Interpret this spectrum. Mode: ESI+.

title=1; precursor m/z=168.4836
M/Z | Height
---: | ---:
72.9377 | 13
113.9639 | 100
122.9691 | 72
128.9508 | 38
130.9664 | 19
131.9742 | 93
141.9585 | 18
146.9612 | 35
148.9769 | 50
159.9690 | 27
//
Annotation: Likely inorganic or metal-containing ion. (p = 0.80). Eluted at 14.5 min.

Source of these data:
Source given for the study: environmental samples
Instrument: QExactive+
Preparation in this study: Dried extracts redissolved in 50% aqueous methanol; C18 UHPLC, water/acetonitrile with 0.1% formic acid, 0.4 mL/min gradient; Q Exactive+ positive mode data-dependent MS/MS.
Run details: treatment: DOM plus low algal extract (5 ug); material: seawater DOM extract (SPE PPL) mixed with algal extract
Project: DOM LCMS Interlab Ring Trial - Lab 9
Tags: Interlab DOM LCMS ring trial
